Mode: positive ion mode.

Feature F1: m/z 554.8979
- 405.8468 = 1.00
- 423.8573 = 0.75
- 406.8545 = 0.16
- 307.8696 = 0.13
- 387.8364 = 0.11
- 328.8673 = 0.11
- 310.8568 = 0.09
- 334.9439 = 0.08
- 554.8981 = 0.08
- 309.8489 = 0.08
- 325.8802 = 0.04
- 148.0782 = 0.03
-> Reads as inorganic or metal-containing ion. Elutes at 78 s.

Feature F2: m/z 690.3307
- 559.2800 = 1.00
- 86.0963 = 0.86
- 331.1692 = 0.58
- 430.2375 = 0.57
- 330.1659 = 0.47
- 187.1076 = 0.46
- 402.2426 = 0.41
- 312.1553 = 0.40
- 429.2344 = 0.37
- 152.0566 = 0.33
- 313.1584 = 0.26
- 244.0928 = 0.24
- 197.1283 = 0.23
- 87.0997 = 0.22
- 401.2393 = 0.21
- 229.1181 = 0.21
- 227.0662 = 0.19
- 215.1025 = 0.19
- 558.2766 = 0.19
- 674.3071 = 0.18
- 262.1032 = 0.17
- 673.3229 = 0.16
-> Ion C28H48N7O13+, likely [M+H]+ of C28H47N7O13; structure open. This scan alone may not settle the call. Elutes at 182 s.
Peak formulas, by exact mass: 86.0963 = C5H12N+ | 152.0566 = C5H6N5O+ | 187.1076 = C8H15N2O3+ | 197.1283 = C10H17N2O2+ | 215.1025 = C9H15N2O4+ | 227.0662 = C9H11N2O5+ | 229.1181 = C10H17N2O4+ | 244.0928 = C9H14N3O5+ | 262.1032 = C9H16N3O6+ | 312.1553 = C14H22N3O5+ | 313.1584 = C23H21O+ | 330.1659 = C14H24N3O6+ | 331.1692 = C23H23O2+ | 401.2393 = C18H33N4O6+ | 429.2344 = C19H33N4O7+ | 558.2766 = C24H40N5O10+

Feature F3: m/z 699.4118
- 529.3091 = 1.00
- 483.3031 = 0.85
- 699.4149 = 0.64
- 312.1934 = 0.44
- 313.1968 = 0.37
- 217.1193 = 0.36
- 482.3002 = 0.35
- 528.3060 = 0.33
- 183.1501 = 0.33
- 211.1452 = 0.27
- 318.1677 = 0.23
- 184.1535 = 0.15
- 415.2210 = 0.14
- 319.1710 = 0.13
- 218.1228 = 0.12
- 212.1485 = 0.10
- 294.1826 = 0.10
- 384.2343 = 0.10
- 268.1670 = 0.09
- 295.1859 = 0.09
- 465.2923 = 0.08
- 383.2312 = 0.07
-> Ion C32H56N7O10+, likely [M+H]+ of C32H55N7O10; structure open. What was isolated is the M+1 isotope of that ion. Elutes at 304 s.

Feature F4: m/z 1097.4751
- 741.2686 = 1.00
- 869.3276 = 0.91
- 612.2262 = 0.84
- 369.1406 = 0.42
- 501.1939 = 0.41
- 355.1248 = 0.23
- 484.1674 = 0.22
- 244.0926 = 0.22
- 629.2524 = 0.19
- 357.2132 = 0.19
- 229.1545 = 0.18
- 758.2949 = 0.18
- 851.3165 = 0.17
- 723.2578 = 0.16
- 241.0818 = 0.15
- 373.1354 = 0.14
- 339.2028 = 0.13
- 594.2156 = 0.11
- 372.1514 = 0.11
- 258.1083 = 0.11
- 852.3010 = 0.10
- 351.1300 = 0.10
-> Unknown. Elutes at 351 s.

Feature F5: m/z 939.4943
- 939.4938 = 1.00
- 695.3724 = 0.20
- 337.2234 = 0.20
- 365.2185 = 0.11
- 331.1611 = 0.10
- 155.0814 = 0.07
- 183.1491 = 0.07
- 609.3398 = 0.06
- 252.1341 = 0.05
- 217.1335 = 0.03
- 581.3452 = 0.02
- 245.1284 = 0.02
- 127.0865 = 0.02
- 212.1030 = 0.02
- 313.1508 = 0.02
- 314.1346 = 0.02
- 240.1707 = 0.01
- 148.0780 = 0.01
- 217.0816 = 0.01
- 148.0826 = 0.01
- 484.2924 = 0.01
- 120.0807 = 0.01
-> Ion C45H67N10O12+, likely [M+H]+ of C45H66N10O12; structure open. Elutes at 401 s.
Peak formulas, by exact mass: 120.0807 = C8H10N+ | 127.0865 = C6H11N2O+ | 155.0814 = C7H11N2O2+ | 183.1491 = C10H19N2O+ | 212.1030 = C9H14N3O3+ | 217.0816 = C8H13N2O5+ | 217.1335 = C13H17N2O+ | 240.1707 = C12H22N3O2+ | 245.1284 = C14H17N2O2+ | 252.1341 = C12H18N3O3+ | 314.1346 = C13H20N3O6+ | 331.1611 = C13H23N4O6+ | 337.2234 = C17H29N4O3+ | 939.4938 = precursor

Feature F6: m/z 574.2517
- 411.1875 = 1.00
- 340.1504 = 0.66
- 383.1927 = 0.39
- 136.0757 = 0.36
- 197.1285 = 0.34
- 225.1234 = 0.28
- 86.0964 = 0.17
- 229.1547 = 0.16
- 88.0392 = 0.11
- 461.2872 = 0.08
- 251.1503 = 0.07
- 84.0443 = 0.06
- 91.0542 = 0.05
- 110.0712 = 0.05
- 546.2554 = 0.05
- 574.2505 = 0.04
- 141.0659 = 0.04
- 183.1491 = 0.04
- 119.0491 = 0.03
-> Candidate ion formulas, none certain: C27H36N5O9+ (96% of fragment height). Fragments with one fitting formula: 136.0757 C8H10NO+, 110.0712 C5H8N3+, 91.0542 C7H7+, 88.0392 C3H6NO2+, 86.0964 C5H12N+, 84.0443 C4H6NO+. Elutes at 421 s.

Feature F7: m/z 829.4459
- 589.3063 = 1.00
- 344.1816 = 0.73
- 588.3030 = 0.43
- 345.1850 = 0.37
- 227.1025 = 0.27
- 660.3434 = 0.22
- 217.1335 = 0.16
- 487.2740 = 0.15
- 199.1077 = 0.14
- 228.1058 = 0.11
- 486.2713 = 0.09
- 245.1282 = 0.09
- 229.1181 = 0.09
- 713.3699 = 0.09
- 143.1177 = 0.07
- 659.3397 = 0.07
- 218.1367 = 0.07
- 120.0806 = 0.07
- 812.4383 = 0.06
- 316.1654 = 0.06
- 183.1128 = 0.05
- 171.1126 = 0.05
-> Ion C40H61N8O11+, likely [M+H]+ of C40H60N8O11; structure open. Elutes at 441 s.
Peak formulas, by exact mass: 120.0806 = C8H10N+ | 143.1177 = C7H15N2O+ | 171.1126 = C8H15N2O2+ | 183.1128 = C9H15N2O2+ | 199.1077 = C9H15N2O3+ | 217.1335 = C13H17N2O+ | 227.1025 = C10H15N2O4+ | 229.1181 = C10H17N2O4+ | 245.1282 = C14H17N2O2+ | 316.1654 = C17H22N3O3+ | 345.1850 = C24H25O2+ | 486.2713 = C25H36N5O5+ | 588.3030 = C29H42N5O8+ | 659.3397 = C32H47N6O9+ | 660.3434 = C27H48N8O11+•

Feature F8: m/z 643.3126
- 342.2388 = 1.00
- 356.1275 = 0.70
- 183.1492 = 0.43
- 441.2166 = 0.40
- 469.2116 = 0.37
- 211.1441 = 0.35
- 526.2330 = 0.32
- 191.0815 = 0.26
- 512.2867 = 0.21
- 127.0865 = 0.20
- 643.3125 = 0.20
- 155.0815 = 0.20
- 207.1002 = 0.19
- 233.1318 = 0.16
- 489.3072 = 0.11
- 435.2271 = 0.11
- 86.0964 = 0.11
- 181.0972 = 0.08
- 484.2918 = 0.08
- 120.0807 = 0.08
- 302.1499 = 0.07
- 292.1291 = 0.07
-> Candidate ion formulas, none certain: C36H43N4O7+ (100% of fragment height); C28H47N6O9S+ (100% of fragment height). Fragments with one fitting formula: 155.0815 C7H11N2O2+, 127.0865 C6H11N2O+, 120.0807 C8H10N+, 86.0964 C5H12N+. Elutes at 512 s.

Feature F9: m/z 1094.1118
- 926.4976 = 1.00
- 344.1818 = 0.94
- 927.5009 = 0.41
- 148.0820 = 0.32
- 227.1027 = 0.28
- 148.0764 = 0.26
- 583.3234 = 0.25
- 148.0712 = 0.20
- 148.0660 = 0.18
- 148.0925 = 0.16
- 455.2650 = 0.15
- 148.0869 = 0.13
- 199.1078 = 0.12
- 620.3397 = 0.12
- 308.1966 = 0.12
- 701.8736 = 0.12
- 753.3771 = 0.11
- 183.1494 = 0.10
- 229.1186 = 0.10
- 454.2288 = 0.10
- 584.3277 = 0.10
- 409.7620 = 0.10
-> No annotation. Elutes at 646 s.

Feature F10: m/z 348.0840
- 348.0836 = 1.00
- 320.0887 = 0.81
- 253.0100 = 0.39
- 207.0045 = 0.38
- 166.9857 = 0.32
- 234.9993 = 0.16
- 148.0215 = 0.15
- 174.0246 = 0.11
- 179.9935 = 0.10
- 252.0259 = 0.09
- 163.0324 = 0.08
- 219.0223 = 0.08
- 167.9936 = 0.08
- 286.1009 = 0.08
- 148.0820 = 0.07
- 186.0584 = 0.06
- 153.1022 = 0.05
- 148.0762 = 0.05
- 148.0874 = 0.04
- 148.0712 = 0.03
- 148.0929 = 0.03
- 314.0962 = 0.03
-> Candidate ion formulas, none certain: C16H18N3O2S2+ (85% of fragment height). Top candidate: [M+H]+ of C16H17N3O2S2. Assuming C16H18N3O2S2+: peaks explained: 320.0887 C15H18N3OS2+, 314.0962 C16H16N3O2S+, 286.1009 C15H16N3OS+, 253.0100 C10H9N2O2S2+, 252.0259 C10H10N3OS2+, 234.9993 C10H7N2OS2+, 219.0223 C10H7N2O2S+, 207.0045 C9H7N2S2+, 186.0584 C8H12NO2S+, 179.9935 C8H6NS2+, 167.9936 C7H6NS2+, 163.0324 C8H7N2S+, 153.1022 C8H13N2O+, 148.0215 C8H6NS+. Mass differences fit CO to 320.0887. Elutes at 705 s.

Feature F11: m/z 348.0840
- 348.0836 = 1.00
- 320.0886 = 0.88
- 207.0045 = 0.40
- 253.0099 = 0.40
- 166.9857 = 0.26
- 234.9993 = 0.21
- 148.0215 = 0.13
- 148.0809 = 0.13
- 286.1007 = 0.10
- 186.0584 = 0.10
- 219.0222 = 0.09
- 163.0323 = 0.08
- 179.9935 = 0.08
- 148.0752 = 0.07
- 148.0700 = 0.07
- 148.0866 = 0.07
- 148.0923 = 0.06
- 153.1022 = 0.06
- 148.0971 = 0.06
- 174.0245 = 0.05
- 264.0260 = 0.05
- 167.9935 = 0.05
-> Candidate ion formulas, none certain: C16H18N3O2S2+ (85% of fragment height). Top candidate: [M+H]+ of C16H17N3O2S2. Assuming C16H18N3O2S2+: fragments: 320.0886 C15H18N3OS2+, 286.1007 C15H16N3OS+, 264.0260 C11H10N3OS2+, 253.0099 C10H9N2O2S2+, 234.9993 C10H7N2OS2+, 219.0222 C10H7N2O2S+, 207.0045 C9H7N2S2+, 186.0584 C8H12NO2S+, 179.9935 C8H6NS2+, 167.9935 C7H6NS2+, 163.0323 C8H7N2S+, 153.1022 C8H13N2O+, 148.0215 C8H6NS+. Mass differences fit CO to 320.0886. Elutes at 774 s.

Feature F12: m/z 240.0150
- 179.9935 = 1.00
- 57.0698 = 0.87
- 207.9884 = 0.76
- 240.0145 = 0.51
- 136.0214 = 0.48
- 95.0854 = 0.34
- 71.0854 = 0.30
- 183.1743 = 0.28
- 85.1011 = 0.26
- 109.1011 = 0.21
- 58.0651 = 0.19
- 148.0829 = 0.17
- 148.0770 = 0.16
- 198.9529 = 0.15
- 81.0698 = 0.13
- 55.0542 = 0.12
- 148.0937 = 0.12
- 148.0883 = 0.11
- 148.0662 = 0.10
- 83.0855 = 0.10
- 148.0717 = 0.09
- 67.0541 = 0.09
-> Tentatively methyl 2-(1,3-benzothiazol-2-ylsulfanyl)acetate, COC(=O)CSc1nc2ccccc2s1 (C10H9NO2S2, [M+H]+). Elutes at 798 s.

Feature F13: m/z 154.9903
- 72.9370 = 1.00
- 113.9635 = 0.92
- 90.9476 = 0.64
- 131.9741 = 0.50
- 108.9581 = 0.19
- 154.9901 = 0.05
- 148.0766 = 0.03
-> Reads as inorganic or metal-containing ion. Elutes at 816 s.

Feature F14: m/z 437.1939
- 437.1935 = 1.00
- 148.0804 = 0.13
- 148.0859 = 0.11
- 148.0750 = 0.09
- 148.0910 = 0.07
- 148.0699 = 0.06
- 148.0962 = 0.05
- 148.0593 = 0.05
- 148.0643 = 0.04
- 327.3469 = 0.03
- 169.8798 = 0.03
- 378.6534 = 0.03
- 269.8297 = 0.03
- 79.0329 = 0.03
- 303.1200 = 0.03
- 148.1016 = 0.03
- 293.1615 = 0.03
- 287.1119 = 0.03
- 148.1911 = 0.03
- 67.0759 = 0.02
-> Tentative composition C24H30NaO6+. This ion alone may not settle the call. Elutes at 855 s.

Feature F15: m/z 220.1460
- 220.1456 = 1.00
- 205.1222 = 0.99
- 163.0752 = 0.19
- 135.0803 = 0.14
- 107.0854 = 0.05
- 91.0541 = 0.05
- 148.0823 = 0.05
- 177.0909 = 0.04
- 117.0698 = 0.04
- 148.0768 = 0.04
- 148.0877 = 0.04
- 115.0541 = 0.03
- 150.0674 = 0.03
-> Fragments with one fitting formula: 135.0803 C9H11O+, 107.0854 C8H11+. Elutes at 876 s.

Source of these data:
Sample origin: Escherichia coli
Acquired on: Orbitrap Fusion Lumos
Preparation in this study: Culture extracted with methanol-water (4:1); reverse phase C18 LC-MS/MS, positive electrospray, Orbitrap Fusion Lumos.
Sample metadata: bile acid set: conjugated (TG); extract: methanol-water (4:1); treatment: untreated; method: C18 reverse phase, positive ESI, Orbitrap Fusion Lumos; material: bacterial culture; strain: BL21(DE3); genotype: expressing Bifidobacterium bile salt hydrolase
Title: Bile salt hydrolase (BSH) recombinant Escherichia coli treated with Cholic acid / Deoxycholic acid, and Taurocholic acid / Glyocholic acid
Repository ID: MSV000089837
